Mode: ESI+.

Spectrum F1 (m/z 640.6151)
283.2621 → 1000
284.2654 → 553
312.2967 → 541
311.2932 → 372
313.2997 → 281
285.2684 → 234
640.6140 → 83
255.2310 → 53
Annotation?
Ion formula probably C40H80NO4+. The selected precursor is its M+2 isotope peak. Observed at 13.0 min.

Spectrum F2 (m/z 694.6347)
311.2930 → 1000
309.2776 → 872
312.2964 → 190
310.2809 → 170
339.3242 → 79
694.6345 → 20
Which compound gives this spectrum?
Ion formula probably C43H84NO5+. (p = 0.59). Observed at 13.5 min.
Possible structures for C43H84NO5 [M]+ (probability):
0.48 CCCCCCCCC=CCCCCCCCC(=O)OCC[N+](C)(CCO)CCOC(=O)CCCCCCCCCCCCCCCCC
0.52 other
Annotated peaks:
309.2776 = C20H37O2+
311.2930 = C20H39O2+
339.3242 = C22H43O2+
694.6345 = C43H84NO5+ (precursor)

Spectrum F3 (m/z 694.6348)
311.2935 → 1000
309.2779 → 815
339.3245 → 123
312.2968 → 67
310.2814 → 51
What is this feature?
Ion formula probably C43H84NO5+. Observed at 13.9 min.
Annotated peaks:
309.2779 = C20H37O2+
311.2935 = C20H39O2+
339.3245 = C22H43O2+

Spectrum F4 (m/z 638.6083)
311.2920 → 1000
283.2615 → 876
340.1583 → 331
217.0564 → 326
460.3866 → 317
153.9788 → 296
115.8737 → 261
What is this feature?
Ion formula C40H80NO4+; adduct and structure open. Observed at 12.7 min.

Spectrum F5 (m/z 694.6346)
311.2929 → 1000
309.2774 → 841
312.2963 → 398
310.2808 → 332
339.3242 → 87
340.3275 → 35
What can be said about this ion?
Ion formula probably C43H84NO5+. (p = 0.59). Observed at 13.3 min.
Possible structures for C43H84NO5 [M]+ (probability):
0.48 CCCCCCCCC=CCCCCCCCC(=O)OCC[N+](C)(CCO)CCOC(=O)CCCCCCCCCCCCCCCCC
0.52 other
Annotated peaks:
309.2774 = C20H37O2+
311.2929 = C20H39O2+
339.3242 = C22H43O2+

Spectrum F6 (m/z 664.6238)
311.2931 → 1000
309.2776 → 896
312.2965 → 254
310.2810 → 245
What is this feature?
Ion formula probably C42H82NO4+. A better scan would help confirm this. (p = 0.77). Observed at 13.4 min.
Annotated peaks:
309.2776 = C20H37O2+
311.2931 = C20H39O2+

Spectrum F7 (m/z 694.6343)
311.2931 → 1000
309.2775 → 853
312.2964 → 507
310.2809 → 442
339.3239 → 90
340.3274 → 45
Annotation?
Ion formula probably C43H84NO5+. (p = 0.59). Observed at 13.2 min.
Possible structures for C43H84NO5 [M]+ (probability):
0.48 CCCCCCCCC=CCCCCCCCC(=O)OCC[N+](C)(CCO)CCOC(=O)CCCCCCCCCCCCCCCCC
0.52 other
Annotated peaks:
309.2775 = C20H37O2+
311.2931 = C20H39O2+
339.3239 = C22H43O2+

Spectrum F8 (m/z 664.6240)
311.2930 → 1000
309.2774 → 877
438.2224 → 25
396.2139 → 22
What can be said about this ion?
Ion formula probably C42H82NO4+. (p = 0.54). Observed at 13.5 min.
Annotated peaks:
309.2774 = C20H37O2+
311.2930 = C20H39O2+

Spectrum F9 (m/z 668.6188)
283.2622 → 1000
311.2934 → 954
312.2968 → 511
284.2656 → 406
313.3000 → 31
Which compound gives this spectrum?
Ion formula probably C41H82NO5+. Observed at 13.8 min.
Annotated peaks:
283.2622 = C18H35O2+
311.2934 = C20H39O2+

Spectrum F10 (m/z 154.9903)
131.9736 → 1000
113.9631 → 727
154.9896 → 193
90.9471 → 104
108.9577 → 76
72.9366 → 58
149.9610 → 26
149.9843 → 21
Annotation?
Reads as inorganic or metal-containing ion. (p = 0.80). Observed at 14.0 min.

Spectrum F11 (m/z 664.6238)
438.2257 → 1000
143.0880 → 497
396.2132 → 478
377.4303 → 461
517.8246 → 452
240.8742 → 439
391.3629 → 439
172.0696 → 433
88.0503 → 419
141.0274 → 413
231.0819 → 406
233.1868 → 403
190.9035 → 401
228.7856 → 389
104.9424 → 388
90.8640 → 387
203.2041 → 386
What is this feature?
Ion formula probably C42H82NO4+. A better scan would help confirm this. Observed at 13.6 min.

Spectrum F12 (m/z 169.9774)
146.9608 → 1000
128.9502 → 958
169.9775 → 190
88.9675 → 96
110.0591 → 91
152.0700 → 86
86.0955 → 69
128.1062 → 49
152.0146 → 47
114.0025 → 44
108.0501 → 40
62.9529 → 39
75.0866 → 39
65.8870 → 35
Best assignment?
Reads as inorganic or metal-containing ion. (p = 0.80). Observed at 14.1 min.

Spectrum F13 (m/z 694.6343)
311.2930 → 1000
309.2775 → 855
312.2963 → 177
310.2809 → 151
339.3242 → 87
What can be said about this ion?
Ion formula probably C43H84NO5+. (p = 0.59). Observed at 13.7 min.
Possible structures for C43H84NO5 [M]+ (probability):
0.48 CCCCCCCCC=CCCCCCCCC(=O)OCC[N+](C)(CCO)CCOC(=O)CCCCCCCCCCCCCCCCC
0.52 other
Annotated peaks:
309.2775 = C20H37O2+
311.2930 = C20H39O2+
339.3242 = C22H43O2+

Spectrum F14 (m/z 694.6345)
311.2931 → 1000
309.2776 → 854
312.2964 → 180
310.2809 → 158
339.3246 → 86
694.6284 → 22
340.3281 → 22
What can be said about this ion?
Ion formula probably C43H84NO5+. (p = 0.59). Observed at 13.7 min.
Possible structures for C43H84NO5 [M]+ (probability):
0.48 CCCCCCCCC=CCCCCCCCC(=O)OCC[N+](C)(CCO)CCOC(=O)CCCCCCCCCCCCCCCCC
0.52 other
Annotated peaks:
309.2776 = C20H37O2+
311.2931 = C20H39O2+
339.3246 = C22H43O2+
694.6284 = C43H84NO5+ (precursor)

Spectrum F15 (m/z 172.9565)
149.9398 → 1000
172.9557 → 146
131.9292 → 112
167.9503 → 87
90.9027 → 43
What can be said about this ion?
Reads as inorganic or metal-containing ion. (p = 0.80). Observed at 14.0 min.

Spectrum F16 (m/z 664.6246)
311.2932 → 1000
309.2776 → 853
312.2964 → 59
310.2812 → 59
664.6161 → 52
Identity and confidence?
Ion formula probably C42H82NO4+. A better scan would help confirm this. (p = 0.76). Observed at 13.8 min.
Annotated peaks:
309.2776 = C20H37O2+
311.2932 = C20H39O2+
664.6161 = C42H82NO4+ (precursor)

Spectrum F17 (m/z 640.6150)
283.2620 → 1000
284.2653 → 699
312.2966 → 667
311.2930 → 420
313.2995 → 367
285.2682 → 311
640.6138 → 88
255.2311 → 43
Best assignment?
Ion formula probably C40H80NO4+. The selected precursor is its M+2 isotope peak. Observed at 13.4 min.

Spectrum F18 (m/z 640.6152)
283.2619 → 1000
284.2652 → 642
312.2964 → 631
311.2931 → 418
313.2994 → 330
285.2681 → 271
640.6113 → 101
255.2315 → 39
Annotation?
Ion formula probably C40H80NO4+. The selected precursor is its M+2 isotope peak. Observed at 13.2 min.

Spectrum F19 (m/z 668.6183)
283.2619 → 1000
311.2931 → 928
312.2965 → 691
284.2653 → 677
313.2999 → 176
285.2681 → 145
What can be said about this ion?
Ion formula probably C41H82NO5+. Observed at 13.3 min.
Annotated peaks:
283.2619 = C18H35O2+
311.2931 = C20H39O2+

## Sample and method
Source given for the study: environmental samples
Instrument: LTQ Orbitrap Elite
Latitude and longitude as deposited: 32.55 N, 117.08 W
Material: seawater or river water
Extract: PPL solid-phase extraction
Method: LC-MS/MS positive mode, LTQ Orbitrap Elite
Setting: river water (Tijuana River)
Site: Tijuana River
Project: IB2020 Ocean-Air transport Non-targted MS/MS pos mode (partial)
